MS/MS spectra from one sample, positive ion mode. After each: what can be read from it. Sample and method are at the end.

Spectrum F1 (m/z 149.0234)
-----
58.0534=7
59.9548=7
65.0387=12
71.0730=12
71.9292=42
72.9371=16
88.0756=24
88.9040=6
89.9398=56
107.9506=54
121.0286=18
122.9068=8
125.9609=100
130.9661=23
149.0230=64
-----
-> Best ion formula, uncertain: C8H5O3+. May be an in-source fragment. Some main peaks are unassigned, so the spectrum may be mixed. It comes off at 3.0 min.

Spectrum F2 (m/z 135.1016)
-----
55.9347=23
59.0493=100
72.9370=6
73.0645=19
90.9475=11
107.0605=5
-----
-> [M+H]+ of C6H14O3, probably Diglyme, COCCOCCOC. Class: Organooxygen compounds. Confidence 0.73. It comes off at 3.0 min.
Peaks: 59.0493 = C3H7O+ (C3H8O2 lost); 73.0645 = C4H9O+ (C2H6O2 lost)
Possible structures for C6H14O3 [M+H]+ (probability): 0.73 Diglyme, COCCOCCOC; 0.27 not listed

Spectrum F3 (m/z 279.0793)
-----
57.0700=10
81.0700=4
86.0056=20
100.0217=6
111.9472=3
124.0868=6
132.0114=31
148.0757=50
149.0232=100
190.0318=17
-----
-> [M+H]+ of C13H14N2O3S, probably O=C(O)C1CSC(Cc2c[nH]c3ccc(O)cc23)N1. Class: Carboxylic acids and derivatives. Confidence 0.71. It comes off at 3.0 min.
Peaks: 57.0700 = C4H9+; 86.0056 = C3H4NS+; 100.0217 = C4H6NS+; 132.0114 = C4H6NO2S+; 148.0757 = C9H10NO+; 149.0232 = C8H5O3+; 190.0318 = C10H8NOS+ (C3H7NO2 lost)
Possible structures for C13H14N2O3S [M+H]+ (probability): 0.71 O=C(O)C1CSC(Cc2c[nH]c3ccc(O)cc23)N1; 0.29 not listed

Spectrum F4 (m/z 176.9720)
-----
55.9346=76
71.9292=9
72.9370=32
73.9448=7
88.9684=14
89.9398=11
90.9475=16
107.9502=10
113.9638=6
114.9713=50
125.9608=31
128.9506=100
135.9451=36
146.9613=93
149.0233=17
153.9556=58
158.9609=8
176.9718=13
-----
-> Reads as inorganic or metal-containing ion. Confidence 0.80. It comes off at 3.1 min.

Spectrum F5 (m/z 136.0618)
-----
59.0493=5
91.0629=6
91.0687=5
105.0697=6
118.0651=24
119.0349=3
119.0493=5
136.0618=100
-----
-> Best ion formula, uncertain: C5H6N5+. It comes off at 3.1 min.

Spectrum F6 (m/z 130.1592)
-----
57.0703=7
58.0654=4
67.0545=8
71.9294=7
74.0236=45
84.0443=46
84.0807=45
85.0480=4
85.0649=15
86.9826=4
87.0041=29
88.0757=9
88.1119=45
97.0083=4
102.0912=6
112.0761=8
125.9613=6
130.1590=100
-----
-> Best ion formula, uncertain: C8H20N+. It comes off at 3.1 min.

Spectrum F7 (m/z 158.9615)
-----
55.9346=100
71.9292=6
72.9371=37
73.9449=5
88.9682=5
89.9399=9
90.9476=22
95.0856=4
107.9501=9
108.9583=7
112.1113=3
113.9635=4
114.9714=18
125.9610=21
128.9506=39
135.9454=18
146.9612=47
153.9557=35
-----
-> Reads as inorganic or metal-containing ion. Confidence 0.80. It comes off at 3.2 min.

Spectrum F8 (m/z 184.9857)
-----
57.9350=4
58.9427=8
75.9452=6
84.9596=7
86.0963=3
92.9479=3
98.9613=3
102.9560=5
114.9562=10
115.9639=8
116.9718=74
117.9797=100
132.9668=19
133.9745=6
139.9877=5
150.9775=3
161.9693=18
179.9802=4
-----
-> Reads as inorganic or metal-containing ion. Confidence 0.80. It comes off at 3.2 min.

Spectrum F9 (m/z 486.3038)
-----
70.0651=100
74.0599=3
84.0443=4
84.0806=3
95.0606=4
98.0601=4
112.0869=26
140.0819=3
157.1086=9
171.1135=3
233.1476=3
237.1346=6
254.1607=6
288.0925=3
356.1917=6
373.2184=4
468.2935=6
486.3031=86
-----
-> Ion C21H40N7O6+, likely [M+H]+ of C21H39N7O6; structure open. Confidence 0.88. It comes off at 3.3 min.
Peaks: 70.0651 = C4H8N+; 98.0601 = C5H8NO+; 112.0869 = C5H10N3+; 157.1086 = C6H13N4O+; 237.1346 = C11H17N4O2+; 254.1607 = C11H20N5O2+; 356.1917 = C15H26N5O5+; 468.2935 = C21H38N7O5+ (H2O lost); 486.3031 = precursor
Possible structures for C21H39N7O6 [M+H]+ (probability): 0.09 CCC(C)C(NC(=O)C(NC(=O)C1CCCN1C(=O)C(N)CCCNC(=N)N)C(C)O)C(=O)O (in silico); 0.07 CC(C)CC(NC(=O)C(NC(=O)C1CCCN1C(=O)C(N)CCCNC(=N)N)C(C)O)C(=O)O (in silico); 0.84 not listed

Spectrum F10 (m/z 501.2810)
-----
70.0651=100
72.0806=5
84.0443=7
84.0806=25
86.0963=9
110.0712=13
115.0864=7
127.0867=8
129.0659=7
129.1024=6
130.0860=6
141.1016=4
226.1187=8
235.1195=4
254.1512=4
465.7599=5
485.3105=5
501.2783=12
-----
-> Best ion formula, uncertain: C25H37N6O5+. This ion alone may not settle the call. Confidence 0.73. It comes off at 3.3 min.
Peaks: 70.0651 = C4H8N+; 72.0806 = C4H10N+; 84.0443 = C4H6NO+; 84.0806 = C5H10N+; 86.0963 = C5H12N+; 110.0712 = C5H8N3+; 115.0864 = C5H11N2O+; 127.0867 = C6H11N2O+; 129.0659 = C5H9N2O2+; 129.1024 = C6H13N2O+; 130.0860 = C6H12NO2+; 141.1016 = C7H13N2O+; 226.1187 = C10H16N3O3+; 501.2783 = precursor

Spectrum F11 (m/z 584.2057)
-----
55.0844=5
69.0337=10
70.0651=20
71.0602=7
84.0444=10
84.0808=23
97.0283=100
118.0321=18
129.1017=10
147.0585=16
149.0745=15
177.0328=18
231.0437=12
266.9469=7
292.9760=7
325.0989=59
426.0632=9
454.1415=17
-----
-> Ion C21H38N5O10S2+, likely [M+H]+ of C21H37N5O10S2; structure open. This scan alone may not settle the call. Confidence 0.81. It comes off at 3.3 min.
Peaks: 69.0337 = C4H5O+; 70.0651 = C4H8N+; 71.0602 = C3H7N2+; 84.0444 = C4H6NO+; 84.0808 = C5H10N+; 97.0283 = C5H5O2+; 118.0321 = C4H8NOS+; 129.1017 = C6H13N2O+; 147.0585 = C5H11N2OS+; 149.0745 = C5H13N2OS+; 266.9469 = C3H7O10S2+; 426.0632 = C13H20N3O9S2+; 454.1415 = C15H28N5O7S2+
Possible structures for C21H37N5O10S2 [M+H]+ (probability): 0.16 CC(C)(CO)C(O)C(=O)NCCC(=O)NCCSSCC(NC(=O)CCC(N)C(=O)O)C(=O)NCC(=O)O (in silico); 0.84 not listed

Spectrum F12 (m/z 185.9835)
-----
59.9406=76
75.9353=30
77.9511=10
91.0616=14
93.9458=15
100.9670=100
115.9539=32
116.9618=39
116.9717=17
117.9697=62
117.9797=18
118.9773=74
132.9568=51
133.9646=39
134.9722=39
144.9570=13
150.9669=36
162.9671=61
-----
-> Reads as inorganic or metal-containing ion. Confidence 0.80. It comes off at 3.3 min.

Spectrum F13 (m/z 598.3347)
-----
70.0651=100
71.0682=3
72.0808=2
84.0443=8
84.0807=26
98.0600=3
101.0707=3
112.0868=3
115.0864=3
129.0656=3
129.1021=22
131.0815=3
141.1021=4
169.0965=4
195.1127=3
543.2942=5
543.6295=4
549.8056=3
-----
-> Low-mass fragments fit 129.1021 C6H13N2O+, 84.0807 C5H10N+, 84.0443 C4H6NO+, 70.0651 C4H8N+. Often a marker: 84.0807 (lysine or pipecolate immonium), 70.0651 (proline immonium); isomers are possible. It comes off at 3.3 min.

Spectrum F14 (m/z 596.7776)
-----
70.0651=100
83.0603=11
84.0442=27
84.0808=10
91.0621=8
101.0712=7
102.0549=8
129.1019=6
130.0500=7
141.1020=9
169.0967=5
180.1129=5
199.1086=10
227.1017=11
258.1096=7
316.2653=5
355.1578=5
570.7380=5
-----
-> Low-mass fragments fit 141.1020 C7H13N2O+, 130.0500 C5H8NO3+, 129.1019 C6H13N2O+, 102.0549 C4H8NO2+, 101.0712 C4H9N2O+, 84.0808 C5H10N+, 84.0442 C4H6NO+, 83.0603 C4H7N2+, 70.0651 C4H8N+. Often a marker: 84.0442 (glutamate or glutamine fragment), 70.0651 (proline immonium); isomers are possible. It comes off at 3.3 min.

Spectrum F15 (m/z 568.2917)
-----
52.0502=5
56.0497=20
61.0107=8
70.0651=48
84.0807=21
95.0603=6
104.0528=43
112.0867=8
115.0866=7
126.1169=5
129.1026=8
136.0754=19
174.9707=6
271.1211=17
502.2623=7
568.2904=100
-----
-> Low-mass fragments fit 136.0754 C8H10NO+, 129.1026 C6H13N2O+, 115.0866 C5H11N2O+, 112.0867 C5H10N3+, 95.0603 C5H7N2+, 84.0807 C5H10N+, 70.0651 C4H8N+, 56.0497 C3H6N+. Often a marker: 136.0754 (tyrosine immonium), 84.0807 (lysine or pipecolate immonium), 70.0651 (proline immonium); isomers are possible. It comes off at 3.4 min.

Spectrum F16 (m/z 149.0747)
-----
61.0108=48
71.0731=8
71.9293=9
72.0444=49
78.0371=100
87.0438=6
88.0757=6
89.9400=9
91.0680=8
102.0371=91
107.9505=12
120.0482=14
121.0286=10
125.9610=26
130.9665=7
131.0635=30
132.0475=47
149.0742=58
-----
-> [M+H]+ of C5H12N2OS, probably 3-amino-N-(2-sulfanylethyl)propanamide, NCCC(=O)NCCS. Class: Carboxylic acids and derivatives. Confidence 0.77. It comes off at 3.5 min.
Peaks: 61.0108 = C2H5S+ (C3H8N2O lost); 72.0444 = C3H6NO+ (C2H7NS lost); 78.0371 = C2H8NS+ (C3H5NO lost); 88.0757 = C4H10NO+ (CH3NS lost); 102.0371 = C4H8NS+ (CH5NO lost); 120.0482 = C4H10NOS+ (CH3N lost); 131.0635 = C5H11N2S+ (H2O lost); 132.0475 = C5H10NOS+ (NH3 lost); 149.0742 = precursor
Possible structures for C5H12N2OS [M+H]+ (probability): 0.77 3-amino-N-(2-sulfanylethyl)propanamide, NCCC(=O)NCCS; 0.23 not listed

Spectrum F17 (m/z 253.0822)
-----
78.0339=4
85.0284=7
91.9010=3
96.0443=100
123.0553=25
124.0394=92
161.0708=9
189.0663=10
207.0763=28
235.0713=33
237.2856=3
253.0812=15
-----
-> [M+H]+ of C11H12N2O5, probably 2-(pyridine-2-carbonylamino)pentanedioic acid, O=C(O)CCC(NC(=O)c1ccccn1)C(=O)O. Confidence 0.74. It comes off at 3.5 min.
Peaks: 85.0284 = C4H5O2+; 96.0443 = C5H6NO+; 123.0553 = C6H7N2O+; 124.0394 = C6H6NO2+; 161.0708 = C9H9N2O+ (C2H4O4 lost); 189.0663 = C10H9N2O2+ (CH2O2 + H2O lost); 207.0763 = C10H11N2O3+ (CH2O2 lost); 235.0713 = C11H11N2O4+ (H2O lost); 253.0812 = precursor
Possible structures for C11H12N2O5 [M+H]+ (probability): 0.74 2-(pyridine-2-carbonylamino)pentanedioic acid, O=C(O)CCC(NC(=O)c1ccccn1)C(=O)O; 0.26 not listed

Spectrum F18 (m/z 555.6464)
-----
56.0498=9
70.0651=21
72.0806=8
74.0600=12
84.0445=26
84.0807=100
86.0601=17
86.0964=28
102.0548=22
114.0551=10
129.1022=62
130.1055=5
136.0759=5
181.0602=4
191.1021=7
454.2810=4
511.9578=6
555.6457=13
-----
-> Low-mass fragments fit 129.1022 C6H13N2O+, 114.0551 C5H8NO2+, 102.0548 C4H8NO2+, 86.0964 C5H12N+, 86.0601 C4H8NO+, 84.0807 C5H10N+, 84.0445 C4H6NO+, 74.0600 C3H8NO+, 72.0806 C4H10N+, 70.0651 C4H8N+, 56.0498 C3H6N+. Often a marker: 86.0964 (leucine or isoleucine immonium), 84.0807 (lysine or pipecolate immonium), 84.0445 (glutamate or glutamine fragment); isomers are possible. It comes off at 3.5 min.

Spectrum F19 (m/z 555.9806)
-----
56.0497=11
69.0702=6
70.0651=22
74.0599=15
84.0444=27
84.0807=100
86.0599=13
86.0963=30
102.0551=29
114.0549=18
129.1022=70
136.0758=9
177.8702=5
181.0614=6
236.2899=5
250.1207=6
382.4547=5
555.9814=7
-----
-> Low-mass fragments fit 136.0758 C8H10NO+, 129.1022 C6H13N2O+, 114.0549 C5H8NO2+, 102.0551 C4H8NO2+, 86.0963 C5H12N+, 86.0599 C4H8NO+, 84.0807 C5H10N+, 84.0444 C4H6NO+, 74.0599 C3H8NO+, 70.0651 C4H8N+, 69.0702 C5H9+, 56.0497 C3H6N+. Often a marker: 86.0963 (leucine or isoleucine immonium), 84.0807 (lysine or pipecolate immonium), 84.0444 (glutamate or glutamine fragment); isomers are possible. It comes off at 3.5 min.

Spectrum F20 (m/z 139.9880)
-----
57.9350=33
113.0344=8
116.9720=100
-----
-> Reads as inorganic or metal-containing ion. This scan alone may not settle the call. Confidence 0.77. It comes off at 3.7 min.

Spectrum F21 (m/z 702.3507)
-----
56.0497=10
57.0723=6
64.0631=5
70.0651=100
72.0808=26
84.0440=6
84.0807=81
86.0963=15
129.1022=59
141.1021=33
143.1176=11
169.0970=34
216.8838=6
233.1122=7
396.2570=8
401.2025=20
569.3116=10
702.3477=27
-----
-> Ion C30H52N7O10S+, likely [M+H]+ of C30H51N7O10S; structure open. Confidence 0.88. It comes off at 3.7 min.
Peaks: 56.0497 = C3H6N+; 70.0651 = C4H8N+; 72.0808 = C4H10N+; 84.0440 = C4H6NO+; 84.0807 = C5H10N+; 86.0963 = C5H12N+; 129.1022 = C6H13N2O+; 141.1021 = C7H13N2O+; 143.1176 = C7H15N2O+; 169.0970 = C8H13N2O2+; 233.1122 = C9H17N2O5+; 401.2025 = C17H29N4O7+; 702.3477 = precursor

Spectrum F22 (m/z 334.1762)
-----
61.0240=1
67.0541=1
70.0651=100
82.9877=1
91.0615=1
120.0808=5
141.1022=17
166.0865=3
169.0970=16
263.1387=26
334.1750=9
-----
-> [M+H]+ of C17H23N3O4; probably Ala-Pro-Phe, CC(N)C(=O)N1CCCC1C(=O)NC(Cc1ccccc1)C(=O)O or a near isomer. Confidence 0.75. It comes off at 3.7 min.
Peaks: 70.0651 = C4H8N+; 120.0808 = C8H10N+; 141.1022 = C7H13N2O+; 169.0970 = C8H13N2O2+; 263.1387 = C14H19N2O3+ (C3H5NO lost); 334.1750 = precursor
Possible structures for C17H23N3O4 [M+H]+ (probability): 0.75 Ala-Pro-Phe, CC(N)C(=O)N1CCCC1C(=O)NC(Cc1ccccc1)C(=O)O; 0.25 not listed

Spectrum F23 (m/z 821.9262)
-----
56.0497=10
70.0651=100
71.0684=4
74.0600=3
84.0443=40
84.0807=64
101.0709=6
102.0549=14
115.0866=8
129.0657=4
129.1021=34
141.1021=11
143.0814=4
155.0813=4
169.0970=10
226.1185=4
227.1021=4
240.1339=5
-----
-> Low-mass fragments fit 169.0970 C8H13N2O2+, 141.1021 C7H13N2O+, 129.1021 C6H13N2O+, 115.0866 C5H11N2O+, 102.0549 C4H8NO2+, 101.0709 C4H9N2O+, 84.0807 C5H10N+, 84.0443 C4H6NO+, 70.0651 C4H8N+, 56.0497 C3H6N+. Often a marker: 84.0807 (lysine or pipecolate immonium), 84.0443 (glutamate or glutamine fragment), 70.0651 (proline immonium); isomers are possible. It comes off at 3.7 min.

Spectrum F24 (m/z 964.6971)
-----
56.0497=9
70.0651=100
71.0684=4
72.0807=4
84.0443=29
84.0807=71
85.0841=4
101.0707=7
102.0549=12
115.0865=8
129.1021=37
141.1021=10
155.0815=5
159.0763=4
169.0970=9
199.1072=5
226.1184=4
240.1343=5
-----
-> Low-mass fragments fit 169.0970 C8H13N2O2+, 141.1021 C7H13N2O+, 129.1021 C6H13N2O+, 115.0865 C5H11N2O+, 102.0549 C4H8NO2+, 101.0707 C4H9N2O+, 84.0807 C5H10N+, 84.0443 C4H6NO+, 70.0651 C4H8N+, 56.0497 C3H6N+. Often a marker: 84.0807 (lysine or pipecolate immonium), 84.0443 (glutamate or glutamine fragment), 70.0651 (proline immonium); isomers are possible. It comes off at 3.7 min.

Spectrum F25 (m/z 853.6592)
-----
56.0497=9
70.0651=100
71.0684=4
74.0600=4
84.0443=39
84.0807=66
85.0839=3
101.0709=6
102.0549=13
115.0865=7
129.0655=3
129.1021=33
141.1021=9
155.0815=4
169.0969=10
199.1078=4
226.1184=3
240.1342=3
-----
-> Low-mass fragments fit 169.0969 C8H13N2O2+, 141.1021 C7H13N2O+, 129.1021 C6H13N2O+, 115.0865 C5H11N2O+, 102.0549 C4H8NO2+, 101.0709 C4H9N2O+, 84.0807 C5H10N+, 84.0443 C4H6NO+, 70.0651 C4H8N+, 56.0497 C3H6N+. Often a marker: 84.0807 (lysine or pipecolate immonium), 84.0443 (glutamate or glutamine fragment), 70.0651 (proline immonium); isomers are possible. It comes off at 3.7 min.

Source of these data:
Organism or sample type: Mus musculus
Instrument: Q Exactive
Sample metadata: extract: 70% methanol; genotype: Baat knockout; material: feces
Title: BAAT knockout mouse metabolome
Accession: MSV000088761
